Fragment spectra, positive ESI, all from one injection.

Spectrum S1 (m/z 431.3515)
strong (>30%): 151.075 [C9H11O2+]
medium (5-30%): 431.354 [C28H47O3+ precursor] 413.337 293.286 165.090 [C10H13O2+] 152.079
weak (<5%): 415.351 369.313 365.199 338.208 304.685 294.301 205.123 201.129 151.047 124.075 123.082 97.096
Call: Tentative composition C28H47O3+. A better scan would help confirm this. (p = 0.86). It comes off at 9.3 min.

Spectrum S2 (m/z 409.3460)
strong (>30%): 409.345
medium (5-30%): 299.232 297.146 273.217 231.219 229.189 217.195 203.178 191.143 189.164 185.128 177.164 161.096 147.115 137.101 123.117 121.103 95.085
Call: Tentative composition C29H45O+. A better scan would help confirm this. It comes off at 10.2 min.

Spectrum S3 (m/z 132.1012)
strong (>30%): 132.101 [C6H14NO2+ precursor] 86.095 [C5H12N+ (loss of CH2O2)]
medium (5-30%): 120.023 116.031 111.020 101.017 87.100
weak (<5%): 116.976
Call: C6H14NO2+; most likely C6H13NO2 as [M+H]+. No structure assigned. A better scan would help confirm this. (p = 0.79). It comes off at 10.6 min.
Ranked candidates for C6H13NO2 [M+H]+: Leucine, CC(C)CC(N)C(=O)O, p=13% | Isoleucine, CCC(C)C(N)C(=O)O, p=3% | other, p=84%

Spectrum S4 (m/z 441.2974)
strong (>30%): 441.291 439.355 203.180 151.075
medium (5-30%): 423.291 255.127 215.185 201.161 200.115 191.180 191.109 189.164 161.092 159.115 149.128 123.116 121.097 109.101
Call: Ion formula C28H41O4+; adduct and structure open. A better scan would help confirm this. It comes off at 9.4 min.

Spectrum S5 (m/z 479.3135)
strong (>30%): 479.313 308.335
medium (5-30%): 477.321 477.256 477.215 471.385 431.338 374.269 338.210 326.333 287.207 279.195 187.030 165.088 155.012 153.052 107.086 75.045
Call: Formula: undetermined. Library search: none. It comes off at 9.1 min.

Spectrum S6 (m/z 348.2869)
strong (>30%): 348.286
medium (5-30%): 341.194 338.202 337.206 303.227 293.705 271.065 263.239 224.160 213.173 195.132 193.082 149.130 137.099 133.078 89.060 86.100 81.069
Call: Ion formula C20H39NNaO2+; adduct and structure open. This ion alone may not settle the call. It comes off at 9.2 min.

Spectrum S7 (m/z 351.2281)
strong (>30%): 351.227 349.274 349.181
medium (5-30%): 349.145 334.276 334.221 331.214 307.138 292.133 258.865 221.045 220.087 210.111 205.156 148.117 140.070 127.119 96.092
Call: Ion formula C22H32NaO2+; adduct and structure open. This ion alone may not settle the call. Much of the strong signal is not assigned to this ion. It comes off at 9.7 min.

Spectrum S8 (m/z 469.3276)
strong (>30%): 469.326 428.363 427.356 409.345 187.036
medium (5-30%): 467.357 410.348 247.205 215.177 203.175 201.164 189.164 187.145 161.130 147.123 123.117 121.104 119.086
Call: Tentative composition C28H46NaO4+. It comes off at 10.3 min.

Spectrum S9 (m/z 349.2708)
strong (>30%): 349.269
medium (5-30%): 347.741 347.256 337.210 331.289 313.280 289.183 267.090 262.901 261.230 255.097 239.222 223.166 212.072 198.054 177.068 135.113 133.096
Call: Ion formula C20H38NaO3+; adduct and structure open. This ion alone may not settle the call. It comes off at 9.6 min.

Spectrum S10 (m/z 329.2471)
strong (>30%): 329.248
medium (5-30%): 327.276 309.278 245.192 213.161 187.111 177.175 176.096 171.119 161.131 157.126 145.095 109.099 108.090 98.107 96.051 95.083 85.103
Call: Tentative composition C22H33O2+. Much of the strong signal is not assigned to this ion. It comes off at 9.7 min.

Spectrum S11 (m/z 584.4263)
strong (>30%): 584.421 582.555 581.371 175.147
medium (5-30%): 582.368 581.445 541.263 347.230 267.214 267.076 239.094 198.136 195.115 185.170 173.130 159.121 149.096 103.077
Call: Fragments with one fitting formula: 149.096 C10H13O+. Formula: undetermined. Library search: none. It comes off at 10.6 min.

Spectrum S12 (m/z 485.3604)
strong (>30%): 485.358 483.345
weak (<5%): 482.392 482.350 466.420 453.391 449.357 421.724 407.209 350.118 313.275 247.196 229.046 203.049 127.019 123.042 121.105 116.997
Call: Tentative composition C29H50NaO4+. This ion alone may not settle the call. It comes off at 10.5 min.

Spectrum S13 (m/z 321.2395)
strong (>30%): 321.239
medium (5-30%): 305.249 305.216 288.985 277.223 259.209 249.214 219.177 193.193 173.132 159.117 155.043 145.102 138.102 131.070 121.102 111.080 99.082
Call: Fragments with one fitting formula: 131.070 C6H11O3+, 111.080 C7H11O+. Formula: undetermined. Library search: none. It comes off at 9.7 min.

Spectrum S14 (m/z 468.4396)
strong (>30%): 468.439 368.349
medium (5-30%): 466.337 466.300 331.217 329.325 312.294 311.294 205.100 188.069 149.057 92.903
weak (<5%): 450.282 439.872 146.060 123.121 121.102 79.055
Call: Tentative composition C29H58NO3+. It comes off at 9.5 min.

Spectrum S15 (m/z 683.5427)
strong (>30%): 353.266 [C19H38NaO4+]
medium (5-30%): 354.269 350.273 349.267
weak (<5%): 516.415 355.273 353.187 352.230 351.282 351.231 215.902 83.085
Call: Tentative composition C38H76NaO8+. (p = 0.65). It comes off at 9.6 min.

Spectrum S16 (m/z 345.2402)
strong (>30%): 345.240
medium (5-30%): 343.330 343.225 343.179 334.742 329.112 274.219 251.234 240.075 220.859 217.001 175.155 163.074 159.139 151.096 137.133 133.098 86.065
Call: Ion formula C20H34NaO3+; adduct and structure open. This ion alone may not settle the call. It comes off at 9.9 min.

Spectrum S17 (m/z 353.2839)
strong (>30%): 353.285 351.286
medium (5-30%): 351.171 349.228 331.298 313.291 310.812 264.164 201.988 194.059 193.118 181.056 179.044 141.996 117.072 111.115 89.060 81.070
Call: Fragments with one fitting formula: 89.060 C4H9O2+, 81.070 C6H9+. Formula: undetermined. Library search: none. It comes off at 10.3 min.

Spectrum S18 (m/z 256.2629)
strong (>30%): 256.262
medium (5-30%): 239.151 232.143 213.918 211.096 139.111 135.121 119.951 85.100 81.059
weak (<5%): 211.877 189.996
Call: Tentative composition C16H34NO+. It comes off at 9.4 min.

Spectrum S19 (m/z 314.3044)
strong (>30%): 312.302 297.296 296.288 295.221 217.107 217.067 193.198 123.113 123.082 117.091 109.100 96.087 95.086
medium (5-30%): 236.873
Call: Tentative composition C19H40NO2+. A better scan would help confirm this. It comes off at 9.4 min.

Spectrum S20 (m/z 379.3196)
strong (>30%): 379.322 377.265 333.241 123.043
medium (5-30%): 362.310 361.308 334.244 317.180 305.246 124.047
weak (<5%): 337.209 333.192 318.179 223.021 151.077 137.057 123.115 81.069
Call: Mass differences fit H2O to 361.308. Fragments with one fitting formula: 123.043 C7H7O2+. Formula: undetermined. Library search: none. It comes off at 9.2 min.

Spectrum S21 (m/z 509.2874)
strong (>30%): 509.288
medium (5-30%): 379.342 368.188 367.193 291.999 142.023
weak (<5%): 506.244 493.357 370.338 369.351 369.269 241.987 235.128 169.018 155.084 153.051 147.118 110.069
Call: Formula: undetermined. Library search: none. It comes off at 9.6 min.

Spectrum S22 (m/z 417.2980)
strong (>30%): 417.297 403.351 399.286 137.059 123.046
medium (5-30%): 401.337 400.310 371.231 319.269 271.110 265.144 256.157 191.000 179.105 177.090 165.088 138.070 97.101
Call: Mass differences fit H2O to 399.286. Fragments with one fitting formula: 97.101 C7H13+. Formula: undetermined. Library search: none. It comes off at 10.5 min.

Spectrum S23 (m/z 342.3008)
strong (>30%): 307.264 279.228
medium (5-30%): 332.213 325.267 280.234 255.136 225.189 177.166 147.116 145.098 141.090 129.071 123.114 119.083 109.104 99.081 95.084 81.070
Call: Ion formula C20H40NO3+; adduct and structure open. A better scan would help confirm this. Much of the strong signal is not assigned to this ion. It comes off at 10.3 min.

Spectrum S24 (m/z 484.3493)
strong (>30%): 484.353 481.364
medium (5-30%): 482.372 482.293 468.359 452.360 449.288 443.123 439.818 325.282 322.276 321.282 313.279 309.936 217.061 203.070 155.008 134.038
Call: Formula: undetermined. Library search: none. It comes off at 9.8 min.

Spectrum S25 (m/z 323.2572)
strong (>30%): 323.257 [C20H35O3+ precursor] 277.215 [C18H29O2+ (loss of C2H6O)] 179.142 [C12H19O+] 147.117 [C11H15+]
medium (5-30%): 305.244 265.215 [C17H29O2+ (loss of C3H6O)] 259.205 [C18H27O+ (loss of C2H8O2)] 205.158 [C14H21O+] 203.178 187.147 161.132 [C12H17+] 149.129 141.092 121.103 119.086 [C9H11+] 109.102 [C8H13+] 99.081 81.067
Call: C20H35O3+; most likely C20H34O3 as [M+H]+. No structure assigned. (p = 0.82). It comes off at 9.7 min.

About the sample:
Species: Mus musculus
Acquired on: maXis
Study: CalTech murine model autism study
